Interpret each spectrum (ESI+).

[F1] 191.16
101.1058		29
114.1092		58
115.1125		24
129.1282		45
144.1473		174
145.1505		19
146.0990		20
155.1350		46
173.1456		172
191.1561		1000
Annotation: No confident formula. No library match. Observed at 471 s.

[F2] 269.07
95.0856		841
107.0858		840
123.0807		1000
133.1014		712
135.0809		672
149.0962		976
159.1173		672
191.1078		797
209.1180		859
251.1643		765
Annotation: Small ions: 149.0962 C10H13O+, 135.0809 C9H11O+, 133.1014 C10H13+, 123.0807 C8H11O+, 107.0858 C8H11+, 95.0856 C7H11+. No confident formula. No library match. Observed at 476 s.

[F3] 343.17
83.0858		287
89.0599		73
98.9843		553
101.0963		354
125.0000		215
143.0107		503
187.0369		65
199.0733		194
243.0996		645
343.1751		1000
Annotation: Small ions: 101.0963 C6H13O+, 89.0599 C4H9O2+, 83.0858 C6H11+. No confident formula. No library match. Observed at 491 s.

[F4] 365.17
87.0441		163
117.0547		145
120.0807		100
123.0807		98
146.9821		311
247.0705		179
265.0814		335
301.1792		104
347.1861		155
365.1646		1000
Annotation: Small ions: 123.0807 C8H11O+, 120.0807 C8H10N+, 117.0547 C5H9O3+, 87.0441 C4H7O2+. No confident formula. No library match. Observed at 492 s.

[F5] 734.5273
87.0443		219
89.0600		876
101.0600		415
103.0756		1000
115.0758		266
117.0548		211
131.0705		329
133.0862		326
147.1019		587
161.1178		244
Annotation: Small ions: 161.1178 C8H17O3+, 147.1019 C7H15O3+, 133.0862 C6H13O3+, 131.0705 C6H11O3+, 117.0548 C5H9O3+, 115.0758 C6H11O2+, 103.0756 C5H11O2+, 101.0600 C5H9O2+, 89.0600 C4H9O2+, 87.0443 C4H7O2+. No confident formula. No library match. Observed at 502 s.

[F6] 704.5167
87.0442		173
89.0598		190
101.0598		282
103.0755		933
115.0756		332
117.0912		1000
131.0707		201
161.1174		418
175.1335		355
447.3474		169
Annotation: Small ions: 161.1174 C8H17O3+, 131.0707 C6H11O3+, 117.0912 C6H13O2+, 115.0756 C6H11O2+, 103.0755 C5H11O2+, 101.0598 C5H9O2+, 89.0598 C4H9O2+, 87.0442 C4H7O2+. No confident formula. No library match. Observed at 535 s.

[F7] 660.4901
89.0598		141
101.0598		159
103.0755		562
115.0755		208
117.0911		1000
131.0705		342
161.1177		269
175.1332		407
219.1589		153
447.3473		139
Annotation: Small ions: 161.1177 C8H17O3+, 131.0705 C6H11O3+, 117.0911 C6H13O2+, 115.0755 C6H11O2+, 103.0755 C5H11O2+, 101.0598 C5H9O2+, 89.0598 C4H9O2+. No confident formula. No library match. Observed at 540 s.

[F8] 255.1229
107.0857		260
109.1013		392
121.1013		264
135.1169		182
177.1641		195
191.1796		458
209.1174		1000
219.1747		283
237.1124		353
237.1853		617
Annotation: Small ions: 135.1169 C10H15+, 121.1013 C9H13+, 109.1013 C8H13+, 107.0857 C8H11+. No confident formula. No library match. Observed at 555 s.

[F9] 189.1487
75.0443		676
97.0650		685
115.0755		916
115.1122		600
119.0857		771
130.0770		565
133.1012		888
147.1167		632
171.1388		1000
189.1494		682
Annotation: Small ions: 171.1388 C10H19O2+, 115.1122 C7H15O+, 115.0755 C6H11O2+, 75.0443 C3H7O2+. No confident formula. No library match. Observed at 571 s.

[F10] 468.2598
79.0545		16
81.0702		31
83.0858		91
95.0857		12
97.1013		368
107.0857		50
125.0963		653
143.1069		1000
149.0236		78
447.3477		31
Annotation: Small ions: 143.1069 C8H15O2+, 125.0963 C8H13O+, 107.0857 C8H11+, 97.1013 C7H13+, 83.0858 C6H11+. No confident formula. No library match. Observed at 578 s.

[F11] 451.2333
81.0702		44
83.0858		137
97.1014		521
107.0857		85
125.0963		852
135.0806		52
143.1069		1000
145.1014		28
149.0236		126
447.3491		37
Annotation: Small ions: 143.1069 C8H15O2+, 135.0806 C9H11O+, 125.0963 C8H13O+, 107.0857 C8H11+, 97.1014 C7H13+, 83.0858 C6H11+. No confident formula. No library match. Observed at 578 s.

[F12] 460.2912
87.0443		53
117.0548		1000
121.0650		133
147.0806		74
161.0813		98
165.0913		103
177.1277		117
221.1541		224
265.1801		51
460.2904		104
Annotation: Small ions: 165.0913 C10H13O2+, 161.0813 C7H13O4+, 121.0650 C8H9O+, 117.0548 C5H9O3+, 87.0443 C4H7O2+. No confident formula. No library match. Observed at 597 s.

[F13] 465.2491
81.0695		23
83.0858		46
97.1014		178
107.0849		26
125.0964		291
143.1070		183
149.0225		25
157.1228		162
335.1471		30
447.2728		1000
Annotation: Small ions: 157.1228 C9H17O2+, 143.1070 C8H15O2+, 125.0964 C8H13O+, 97.1014 C7H13+. No confident formula. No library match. Observed at 613 s.

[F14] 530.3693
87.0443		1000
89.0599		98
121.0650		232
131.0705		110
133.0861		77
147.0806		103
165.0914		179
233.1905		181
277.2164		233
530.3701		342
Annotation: Small ions: 165.0914 C10H13O2+, 133.0861 C6H13O3+, 131.0705 C6H11O3+, 121.0650 C8H9O+, 89.0599 C4H9O2+, 87.0443 C4H7O2+. No confident formula. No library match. Observed at 619 s.

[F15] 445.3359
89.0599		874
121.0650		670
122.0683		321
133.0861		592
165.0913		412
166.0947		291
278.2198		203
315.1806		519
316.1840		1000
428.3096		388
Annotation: Composition C24H46NO6+; not identified further. The selected precursor is its M+1 isotope peak. Observed at 625 s.

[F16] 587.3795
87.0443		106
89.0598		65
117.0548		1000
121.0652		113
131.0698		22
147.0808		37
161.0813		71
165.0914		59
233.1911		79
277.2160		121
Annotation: Small ions: 165.0914 C10H13O2+, 161.0813 C7H13O4+, 121.0652 C8H9O+, 117.0548 C5H9O3+, 89.0598 C4H9O2+, 87.0443 C4H7O2+. No confident formula. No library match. Observed at 642 s.

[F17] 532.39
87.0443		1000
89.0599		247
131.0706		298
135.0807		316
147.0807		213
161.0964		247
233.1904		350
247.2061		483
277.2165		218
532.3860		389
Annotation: Small ions: 135.0807 C9H11O+, 131.0706 C6H11O3+, 89.0599 C4H9O2+, 87.0443 C4H7O2+. No confident formula. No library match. Observed at 647 s.

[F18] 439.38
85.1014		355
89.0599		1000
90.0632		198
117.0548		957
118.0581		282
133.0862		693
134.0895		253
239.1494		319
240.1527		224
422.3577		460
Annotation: Small ions: 133.0862 C6H13O3+, 117.0548 C5H9O3+, 89.0599 C4H9O2+, 85.1014 C6H13+. No confident formula. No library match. Observed at 652 s.

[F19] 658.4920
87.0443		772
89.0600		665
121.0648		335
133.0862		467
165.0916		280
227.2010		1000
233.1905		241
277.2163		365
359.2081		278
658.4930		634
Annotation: Small ions: 165.0916 C10H13O2+, 133.0862 C6H13O3+, 121.0648 C8H9O+, 89.0600 C4H9O2+, 87.0443 C4H7O2+. No confident formula. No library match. Observed at 693 s.

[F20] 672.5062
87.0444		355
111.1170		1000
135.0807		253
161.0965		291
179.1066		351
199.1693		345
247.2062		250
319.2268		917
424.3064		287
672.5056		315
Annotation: Small ions: 135.0807 C9H11O+, 111.1170 C8H15+, 87.0444 C4H7O2+. No confident formula. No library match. Observed at 712 s.

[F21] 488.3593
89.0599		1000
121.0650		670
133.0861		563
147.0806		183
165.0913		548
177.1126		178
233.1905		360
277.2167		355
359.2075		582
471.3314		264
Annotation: Small ions: 165.0913 C10H13O2+, 133.0861 C6H13O3+, 121.0650 C8H9O+, 89.0599 C4H9O2+. No confident formula. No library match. Observed at 792 s.

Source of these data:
Source given for the study: environmental samples
Mass spectrometer: Q Exactive
Study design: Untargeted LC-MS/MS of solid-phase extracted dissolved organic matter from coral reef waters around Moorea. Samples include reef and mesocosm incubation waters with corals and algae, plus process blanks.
Extract: solid-phase extraction (PPL)
Material: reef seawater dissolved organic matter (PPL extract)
Setting: coral reef, Moorea
Title: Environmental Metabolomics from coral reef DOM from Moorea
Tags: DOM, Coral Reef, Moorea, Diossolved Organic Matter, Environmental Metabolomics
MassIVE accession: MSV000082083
